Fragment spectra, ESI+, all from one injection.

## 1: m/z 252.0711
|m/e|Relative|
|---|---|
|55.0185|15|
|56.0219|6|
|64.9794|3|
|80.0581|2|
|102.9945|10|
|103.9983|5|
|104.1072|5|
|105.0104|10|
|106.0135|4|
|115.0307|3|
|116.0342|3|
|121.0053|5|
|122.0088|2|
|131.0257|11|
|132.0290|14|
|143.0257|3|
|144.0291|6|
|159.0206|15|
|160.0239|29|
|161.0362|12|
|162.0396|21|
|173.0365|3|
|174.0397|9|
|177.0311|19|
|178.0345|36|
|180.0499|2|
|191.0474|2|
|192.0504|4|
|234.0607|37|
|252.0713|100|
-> Mass differences fit H2O to 234.0607, C2H4O2 to 192.0504. Small ions: 116.0342 C4H6NO3+, 55.0185 C3H3O+. No confident formula. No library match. It comes off at 0.7 min.

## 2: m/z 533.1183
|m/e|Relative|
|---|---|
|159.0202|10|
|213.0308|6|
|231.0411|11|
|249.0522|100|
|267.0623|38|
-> Tentative composition C18H31O14P2+. Likely class: Carboxylic acids and derivatives. Another ion of the same compound would help confirm this. It comes off at 0.8 min.
Peaks: 249.0522 C9H14O6P+; 213.0308 C9H10O4P+; 159.0202 C6H8O3P+

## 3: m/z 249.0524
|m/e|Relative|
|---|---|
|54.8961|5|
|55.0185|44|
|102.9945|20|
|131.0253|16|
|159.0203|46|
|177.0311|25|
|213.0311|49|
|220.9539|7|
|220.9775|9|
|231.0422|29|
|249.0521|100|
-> Tentative composition C9H14O6P+. It comes off at 4.7 min.
Candidates for C9H15O7P [M+H-H2O]+, with the chance of each: 30% 3-[bis(2-carboxyethyl)phosphoryl]propanoic acid, O=C(O)CCP(=O)(CCC(=O)O)CCC(=O)O; 70% something else
Peaks: 249.0521 C9H14O6P+ (precursor); 231.0422 C9H12O5P+ (H2O lost); 213.0311 C9H10O4P+ (2 H2O lost); 177.0311 C6H10O4P+ (C3H4O2 lost); 159.0203 C6H8O3P+ (C3H6O3 lost); 55.0185 C3H3O+

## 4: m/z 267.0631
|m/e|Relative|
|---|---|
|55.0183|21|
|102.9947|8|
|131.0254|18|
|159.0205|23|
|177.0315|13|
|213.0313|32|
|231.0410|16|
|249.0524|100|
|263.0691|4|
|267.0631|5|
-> [M+H]+ of C9H15O7P; best candidate, uncertain: 3-[bis(2-carboxyethyl)phosphoryl]propanoic acid, O=C(O)CCP(=O)(CCC(=O)O)CCC(=O)O. Likely class: Carboxylic acids and derivatives. It comes off at 5.6 min.
Candidates for C9H15O7P [M+H]+, with the chance of each: 55% 3-[bis(2-carboxyethyl)phosphoryl]propanoic acid, O=C(O)CCP(=O)(CCC(=O)O)CCC(=O)O; 45% something else
Peaks: 267.0631 C9H16O7P+ (precursor); 249.0524 C9H14O6P+ (H2O lost); 213.0313 C9H10O4P+ (3 H2O lost); 177.0315 C6H10O4P+ (C3H6O3 lost); 159.0205 C6H8O3P+; 55.0183 C3H3O+

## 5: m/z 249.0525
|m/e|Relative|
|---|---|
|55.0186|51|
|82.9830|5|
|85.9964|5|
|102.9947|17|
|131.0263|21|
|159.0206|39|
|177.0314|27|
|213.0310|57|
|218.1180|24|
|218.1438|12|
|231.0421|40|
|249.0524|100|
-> Tentative composition C9H14O6P+. It comes off at 5.9 min.
Candidates for C9H15O7P [M+H-H2O]+, with the chance of each: 30% 3-[bis(2-carboxyethyl)phosphoryl]propanoic acid, O=C(O)CCP(=O)(CCC(=O)O)CCC(=O)O; 70% something else
Peaks: 249.0524 C9H14O6P+ (precursor); 231.0421 C9H12O5P+ (H2O lost); 213.0310 C9H10O4P+ (2 H2O lost); 177.0314 C6H10O4P+ (C3H4O2 lost); 159.0206 C6H8O3P+ (C3H6O3 lost); 55.0186 C3H3O+

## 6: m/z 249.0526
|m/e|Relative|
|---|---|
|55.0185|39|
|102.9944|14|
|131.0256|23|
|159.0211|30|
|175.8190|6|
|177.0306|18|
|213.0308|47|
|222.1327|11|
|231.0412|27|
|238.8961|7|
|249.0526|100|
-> Tentative composition C9H14O6P+. It comes off at 6.6 min.
Candidates for C9H15O7P [M+H-H2O]+, with the chance of each: 30% 3-[bis(2-carboxyethyl)phosphoryl]propanoic acid, O=C(O)CCP(=O)(CCC(=O)O)CCC(=O)O; 70% something else
Peaks: 249.0526 C9H14O6P+ (precursor); 213.0308 C9H10O4P+ (2 H2O lost); 159.0211 C6H8O3P+ (C3H6O3 lost); 55.0185 C3H3O+

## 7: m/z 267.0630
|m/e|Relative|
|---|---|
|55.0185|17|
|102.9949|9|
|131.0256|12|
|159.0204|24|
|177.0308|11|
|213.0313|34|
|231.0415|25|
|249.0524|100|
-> [M+H]+ of C9H15O7P; best candidate, uncertain: 3-[bis(2-carboxyethyl)phosphoryl]propanoic acid, O=C(O)CCP(=O)(CCC(=O)O)CCC(=O)O. It comes off at 7.0 min.
Candidates for C9H15O7P [M+H]+, with the chance of each: 55% 3-[bis(2-carboxyethyl)phosphoryl]propanoic acid, O=C(O)CCP(=O)(CCC(=O)O)CCC(=O)O; 45% something else
Peaks: 249.0524 C9H14O6P+ (H2O lost); 231.0415 C9H12O5P+ (2 H2O lost); 213.0313 C9H10O4P+ (3 H2O lost); 177.0308 C6H10O4P+ (C3H6O3 lost); 159.0204 C6H8O3P+; 55.0185 C3H3O+

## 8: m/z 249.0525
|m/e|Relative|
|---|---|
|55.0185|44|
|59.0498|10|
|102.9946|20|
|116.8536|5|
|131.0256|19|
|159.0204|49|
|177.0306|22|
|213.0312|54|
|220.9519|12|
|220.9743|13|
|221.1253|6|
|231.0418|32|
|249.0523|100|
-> Tentative composition C9H14O6P+. It comes off at 7.0 min.
Candidates for C9H15O7P [M+H-H2O]+, with the chance of each: 30% 3-[bis(2-carboxyethyl)phosphoryl]propanoic acid, O=C(O)CCP(=O)(CCC(=O)O)CCC(=O)O; 70% something else
Peaks: 249.0523 C9H14O6P+ (precursor); 231.0418 C9H12O5P+ (H2O lost); 213.0312 C9H10O4P+ (2 H2O lost); 159.0204 C6H8O3P+ (C3H6O3 lost); 59.0498 C3H7O+; 55.0185 C3H3O+

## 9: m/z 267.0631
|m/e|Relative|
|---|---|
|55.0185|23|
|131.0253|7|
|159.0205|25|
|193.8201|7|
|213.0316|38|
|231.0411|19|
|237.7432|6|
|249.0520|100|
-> [M+H]+ of C9H15O7P; best candidate, uncertain: 3-[bis(2-carboxyethyl)phosphoryl]propanoic acid, O=C(O)CCP(=O)(CCC(=O)O)CCC(=O)O. Likely class: Carboxylic acids and derivatives. It comes off at 7.6 min.
Candidates for C9H15O7P [M+H]+, with the chance of each: 54% 3-[bis(2-carboxyethyl)phosphoryl]propanoic acid, O=C(O)CCP(=O)(CCC(=O)O)CCC(=O)O; 46% something else
Peaks: 249.0520 C9H14O6P+ (H2O lost); 213.0316 C9H10O4P+ (3 H2O lost); 159.0205 C6H8O3P+; 55.0185 C3H3O+

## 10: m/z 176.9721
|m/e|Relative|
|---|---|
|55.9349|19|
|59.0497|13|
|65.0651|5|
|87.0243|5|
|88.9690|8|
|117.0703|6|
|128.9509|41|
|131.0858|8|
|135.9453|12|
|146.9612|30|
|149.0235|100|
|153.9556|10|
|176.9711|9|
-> Likely inorganic or metal-containing ion. This scan alone may not settle the call. It comes off at 8.2 min.

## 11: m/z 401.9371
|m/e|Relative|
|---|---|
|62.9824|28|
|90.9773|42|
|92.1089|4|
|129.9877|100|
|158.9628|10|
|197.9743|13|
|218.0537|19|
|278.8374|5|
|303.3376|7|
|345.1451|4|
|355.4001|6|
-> Likely inorganic or metal-containing ion. It comes off at 10.6 min.

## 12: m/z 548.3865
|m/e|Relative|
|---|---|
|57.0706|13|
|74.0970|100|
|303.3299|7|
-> Small ions: 74.0970 C4H12N+, 57.0706 C4H9+. No confident formula. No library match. It comes off at 11.0 min.

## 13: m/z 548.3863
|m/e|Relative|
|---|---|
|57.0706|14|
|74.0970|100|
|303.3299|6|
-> Small ions: 74.0970 C4H12N+, 57.0706 C4H9+. Ranked ion formulas (unconfirmed): C32H55NO4P+ 0.16. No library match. It comes off at 11.4 min.

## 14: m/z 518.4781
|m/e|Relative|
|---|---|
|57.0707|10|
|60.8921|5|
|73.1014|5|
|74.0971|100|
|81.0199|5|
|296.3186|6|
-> Small ions: 74.0971 C4H12N+, 73.1014 C5H13+. Ranked ion formulas (unconfirmed): C30H64NO5+ 0.32. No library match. It comes off at 11.4 min.

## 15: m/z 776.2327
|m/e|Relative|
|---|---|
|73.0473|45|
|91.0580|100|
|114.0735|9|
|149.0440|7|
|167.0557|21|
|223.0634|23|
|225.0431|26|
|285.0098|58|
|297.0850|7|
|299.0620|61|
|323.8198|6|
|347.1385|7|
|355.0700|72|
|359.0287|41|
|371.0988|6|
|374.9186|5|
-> Likely siloxane background ion. It comes off at 11.9 min.

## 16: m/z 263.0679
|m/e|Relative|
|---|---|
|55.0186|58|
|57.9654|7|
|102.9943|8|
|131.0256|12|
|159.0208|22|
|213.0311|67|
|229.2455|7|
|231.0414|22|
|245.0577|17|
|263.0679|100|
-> Mass differences fit H2O to 245.0577, CH4O to 231.0414, C5H8O4 to 131.0256. Small ions: 55.0186 C3H3O+. No confident formula. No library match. It comes off at 15.7 min.

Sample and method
MS platform: Q Exactive HF
Study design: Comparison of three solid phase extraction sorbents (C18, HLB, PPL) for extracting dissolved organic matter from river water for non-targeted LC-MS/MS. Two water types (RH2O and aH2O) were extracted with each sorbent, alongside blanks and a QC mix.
Run type: blank
Title: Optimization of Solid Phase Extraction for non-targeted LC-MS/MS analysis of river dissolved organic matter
